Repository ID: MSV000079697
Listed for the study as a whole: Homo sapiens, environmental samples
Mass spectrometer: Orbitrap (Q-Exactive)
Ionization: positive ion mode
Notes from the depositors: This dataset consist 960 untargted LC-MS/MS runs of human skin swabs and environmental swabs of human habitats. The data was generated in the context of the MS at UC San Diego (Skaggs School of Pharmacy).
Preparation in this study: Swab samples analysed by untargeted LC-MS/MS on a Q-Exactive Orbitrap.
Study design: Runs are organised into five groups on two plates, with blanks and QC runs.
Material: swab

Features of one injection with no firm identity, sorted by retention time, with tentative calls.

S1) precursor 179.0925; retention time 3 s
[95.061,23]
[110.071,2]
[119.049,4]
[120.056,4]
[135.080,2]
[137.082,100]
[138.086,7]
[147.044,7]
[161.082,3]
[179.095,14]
Tentative composition C8H11N4O+.
Fragment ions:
m/z 179.095 precursor
m/z 137.082 C6H9N4+
m/z 120.056 C6H6N3+
m/z 95.061 C5H7N2+

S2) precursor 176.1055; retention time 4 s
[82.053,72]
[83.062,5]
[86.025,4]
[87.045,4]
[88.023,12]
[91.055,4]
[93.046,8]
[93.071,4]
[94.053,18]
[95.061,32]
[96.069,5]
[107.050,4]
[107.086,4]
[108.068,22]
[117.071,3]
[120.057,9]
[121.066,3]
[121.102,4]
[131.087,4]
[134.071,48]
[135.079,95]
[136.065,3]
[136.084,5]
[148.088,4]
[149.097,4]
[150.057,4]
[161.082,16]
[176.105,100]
Small ions: 161.082 C8H9N4+, 134.071 C7H8N3+.

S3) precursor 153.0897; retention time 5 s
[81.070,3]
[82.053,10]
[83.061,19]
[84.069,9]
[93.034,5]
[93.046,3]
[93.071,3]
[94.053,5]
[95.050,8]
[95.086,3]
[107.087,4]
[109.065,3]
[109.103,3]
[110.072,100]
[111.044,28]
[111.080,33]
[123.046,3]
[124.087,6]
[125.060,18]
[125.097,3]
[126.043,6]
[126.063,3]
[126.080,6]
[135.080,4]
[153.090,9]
Ion C9H13O2+, likely [M+H]+ of C9H12O2; structure open.

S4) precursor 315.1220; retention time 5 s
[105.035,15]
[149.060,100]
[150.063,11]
[M+H]+ of C18H18O5; probably Diethylene glycol dibenzoate, O=C(OCCOCCOC(=O)c1ccccc1)c1ccccc1 or a near isomer.
Fragment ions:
m/z 149.060 C9H9O2+
Ranked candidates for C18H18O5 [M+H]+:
Diethylene glycol dibenzoate, O=C(OCCOCCOC(=O)c1ccccc1)c1ccccc1, p=42%
none of these, p=58%

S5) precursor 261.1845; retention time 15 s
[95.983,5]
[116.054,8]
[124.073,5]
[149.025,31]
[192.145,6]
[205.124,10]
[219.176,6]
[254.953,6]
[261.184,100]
Tentative composition C17H25O2+. A better scan would help confirm this.

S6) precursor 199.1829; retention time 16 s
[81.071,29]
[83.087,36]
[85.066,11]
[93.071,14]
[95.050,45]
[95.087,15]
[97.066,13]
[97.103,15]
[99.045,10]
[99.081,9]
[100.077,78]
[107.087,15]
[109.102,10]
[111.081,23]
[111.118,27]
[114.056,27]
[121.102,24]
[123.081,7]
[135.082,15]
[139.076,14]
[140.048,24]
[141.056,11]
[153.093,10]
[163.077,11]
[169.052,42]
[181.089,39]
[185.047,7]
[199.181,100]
Unknown.

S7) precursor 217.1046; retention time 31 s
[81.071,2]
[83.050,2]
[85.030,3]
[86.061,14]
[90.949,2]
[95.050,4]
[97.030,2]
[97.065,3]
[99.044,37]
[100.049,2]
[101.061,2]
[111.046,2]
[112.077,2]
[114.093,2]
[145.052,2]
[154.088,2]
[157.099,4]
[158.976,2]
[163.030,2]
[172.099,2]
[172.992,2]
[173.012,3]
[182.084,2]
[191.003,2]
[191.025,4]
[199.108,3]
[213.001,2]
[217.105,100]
No confident match or formula.

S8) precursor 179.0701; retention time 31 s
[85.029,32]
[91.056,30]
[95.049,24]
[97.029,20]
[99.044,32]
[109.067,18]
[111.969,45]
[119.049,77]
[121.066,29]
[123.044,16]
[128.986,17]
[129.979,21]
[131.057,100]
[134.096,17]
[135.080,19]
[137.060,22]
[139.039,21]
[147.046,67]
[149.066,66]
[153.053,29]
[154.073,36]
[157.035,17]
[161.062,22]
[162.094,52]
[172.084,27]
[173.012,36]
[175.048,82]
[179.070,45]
Tentative composition C10H11O3+. Much of the strong signal is not assigned to this ion.

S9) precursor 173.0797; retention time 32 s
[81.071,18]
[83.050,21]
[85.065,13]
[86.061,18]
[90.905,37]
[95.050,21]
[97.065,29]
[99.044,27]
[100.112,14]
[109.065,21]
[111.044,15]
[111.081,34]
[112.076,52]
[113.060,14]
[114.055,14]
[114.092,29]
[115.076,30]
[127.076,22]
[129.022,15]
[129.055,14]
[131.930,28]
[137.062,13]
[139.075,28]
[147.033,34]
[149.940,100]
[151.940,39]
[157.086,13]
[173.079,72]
Precursor loses C2H4O2 to 113.060, CH2O2 + H2O to 109.065. Small ions: 129.055 C6H9O3+, 127.076 C7H11O2+, 115.076 C6H11O2+, 114.055 C5H8NO2+, 113.060 C6H9O2+, 112.076 C6H10NO+, 111.081 C7H11O+, 111.044 C6H7O2+, 109.065 C7H9O+, 99.044 C5H7O2+, 97.065 C6H9O+, 95.050 C6H7O+, 85.065 C5H9O+, 83.050 C5H7O+, 81.071 C6H9+.

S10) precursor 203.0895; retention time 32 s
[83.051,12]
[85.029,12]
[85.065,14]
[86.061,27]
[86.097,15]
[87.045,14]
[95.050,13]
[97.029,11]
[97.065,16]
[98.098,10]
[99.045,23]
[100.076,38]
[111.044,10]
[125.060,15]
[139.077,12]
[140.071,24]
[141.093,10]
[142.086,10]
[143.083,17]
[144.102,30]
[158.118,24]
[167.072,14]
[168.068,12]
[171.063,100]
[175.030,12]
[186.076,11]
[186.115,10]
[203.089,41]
Precursor loses CH4O to 171.063. Small ions: 100.076 C5H10NO+, 86.061 C4H8NO+.

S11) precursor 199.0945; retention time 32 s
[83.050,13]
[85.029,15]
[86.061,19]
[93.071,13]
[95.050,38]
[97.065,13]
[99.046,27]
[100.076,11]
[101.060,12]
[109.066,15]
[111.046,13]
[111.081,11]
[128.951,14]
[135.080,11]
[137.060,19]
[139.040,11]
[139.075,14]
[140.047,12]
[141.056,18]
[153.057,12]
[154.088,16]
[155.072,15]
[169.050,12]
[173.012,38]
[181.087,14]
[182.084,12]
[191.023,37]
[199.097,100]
Small ions: 139.040 C7H7O3+, 101.060 C5H9O2+.

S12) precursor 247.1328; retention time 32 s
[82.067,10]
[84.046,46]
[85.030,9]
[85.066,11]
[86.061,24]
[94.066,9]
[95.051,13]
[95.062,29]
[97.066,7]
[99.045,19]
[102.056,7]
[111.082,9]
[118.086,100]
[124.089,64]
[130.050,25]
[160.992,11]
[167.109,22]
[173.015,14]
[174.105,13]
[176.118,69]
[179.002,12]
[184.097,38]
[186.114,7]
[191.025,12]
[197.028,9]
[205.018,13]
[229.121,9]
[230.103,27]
Small ions: 99.045 C5H7O2+.

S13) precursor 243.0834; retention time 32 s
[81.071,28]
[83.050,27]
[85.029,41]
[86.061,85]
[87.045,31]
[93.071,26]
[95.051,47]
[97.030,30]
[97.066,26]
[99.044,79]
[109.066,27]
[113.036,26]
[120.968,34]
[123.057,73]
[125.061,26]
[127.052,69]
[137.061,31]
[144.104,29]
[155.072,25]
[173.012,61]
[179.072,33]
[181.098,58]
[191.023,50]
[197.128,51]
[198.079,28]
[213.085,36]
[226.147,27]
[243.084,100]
Ion formula C9H16NaO6+; adduct and structure open. This ion alone may not settle the call. Much of the strong signal is not assigned to this ion.

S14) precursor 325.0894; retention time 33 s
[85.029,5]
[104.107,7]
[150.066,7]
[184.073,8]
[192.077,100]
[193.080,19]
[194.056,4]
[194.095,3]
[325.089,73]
Tentative composition C13H18NaO8+.
Fragment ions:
m/z 325.089 precursor
m/z 85.029 C4H5O2+

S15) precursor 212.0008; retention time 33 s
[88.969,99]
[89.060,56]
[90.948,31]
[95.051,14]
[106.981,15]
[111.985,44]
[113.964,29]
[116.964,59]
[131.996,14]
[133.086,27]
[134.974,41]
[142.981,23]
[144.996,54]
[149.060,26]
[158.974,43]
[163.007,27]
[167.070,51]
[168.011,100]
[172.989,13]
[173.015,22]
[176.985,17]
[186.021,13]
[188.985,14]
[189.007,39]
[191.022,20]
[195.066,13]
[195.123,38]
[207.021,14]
Probably not a sample metabolite as such: iron adduct ion, FeC7H10NO3+.

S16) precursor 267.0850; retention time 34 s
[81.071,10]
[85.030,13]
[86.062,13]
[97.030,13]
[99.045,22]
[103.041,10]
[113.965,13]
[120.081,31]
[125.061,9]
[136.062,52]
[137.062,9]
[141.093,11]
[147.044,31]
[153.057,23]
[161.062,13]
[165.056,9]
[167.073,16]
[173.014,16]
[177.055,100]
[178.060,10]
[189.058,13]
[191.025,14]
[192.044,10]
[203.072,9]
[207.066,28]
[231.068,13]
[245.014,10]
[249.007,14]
Small ions: 136.062 C5H6N5+, 120.081 C8H10N+, 99.045 C5H7O2+. Commonly read as 136.062 (protonated adenine), 120.081 (phenylalanine immonium), though other structures fit.

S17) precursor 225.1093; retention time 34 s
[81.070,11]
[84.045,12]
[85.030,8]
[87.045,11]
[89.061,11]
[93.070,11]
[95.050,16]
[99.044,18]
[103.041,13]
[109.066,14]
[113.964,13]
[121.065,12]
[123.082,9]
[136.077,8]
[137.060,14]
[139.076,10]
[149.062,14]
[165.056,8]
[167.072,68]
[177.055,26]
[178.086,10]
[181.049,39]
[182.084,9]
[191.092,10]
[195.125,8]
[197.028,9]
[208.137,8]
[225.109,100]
Small ions: 99.044 C5H7O2+, 81.070 C6H9+.

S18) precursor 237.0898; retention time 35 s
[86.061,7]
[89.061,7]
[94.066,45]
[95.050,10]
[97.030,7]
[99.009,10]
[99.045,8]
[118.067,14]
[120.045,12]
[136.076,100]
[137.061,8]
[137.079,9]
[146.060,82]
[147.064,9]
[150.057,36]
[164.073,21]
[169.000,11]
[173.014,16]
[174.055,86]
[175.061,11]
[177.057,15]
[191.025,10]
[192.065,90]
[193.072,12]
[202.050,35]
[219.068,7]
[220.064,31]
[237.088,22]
[M+H]+ of C11H12N2O4; a weak lead is Formylkynurenine, NC(CC(=O)c1ccccc1NC=O)C(=O)O or something close to it.
Fragment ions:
m/z 237.088 precursor
m/z 202.050 C11H8NO3+
m/z 192.065 C10H10NO3+
m/z 174.055 C10H8NO2+
m/z 146.060 C9H8NO+
m/z 136.076 C8H10NO+
m/z 120.045 C7H6NO+
m/z 99.045 C5H7O2+
m/z 95.050 C6H7O+
m/z 94.066 C6H8N+
Ranked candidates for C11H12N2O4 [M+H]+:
Formylkynurenine, NC(CC(=O)c1ccccc1NC=O)C(=O)O, p=21%
none of these, p=79%

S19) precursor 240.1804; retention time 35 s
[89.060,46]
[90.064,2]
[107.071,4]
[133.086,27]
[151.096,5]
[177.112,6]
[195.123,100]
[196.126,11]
[M+NH4]+ of C10H22O5, probably 3,6,9,12-Tetraoxatetradecan-1-ol, CCOCCOCCOCCOCCO. Likely class: Organooxygen compounds.
Fragment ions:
m/z 195.123 C8H19O5+
m/z 177.112 C8H17O4+
m/z 151.096 C6H15O4+ from *OCCOCCOCCO
m/z 107.071 C4H11O3+ from *OCCOCCO
m/z 89.060 C4H9O2+
Ranked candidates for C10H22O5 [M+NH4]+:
3,6,9,12-Tetraoxatetradecan-1-ol, CCOCCOCCOCCOCCO, p=73%
none of these, p=27%
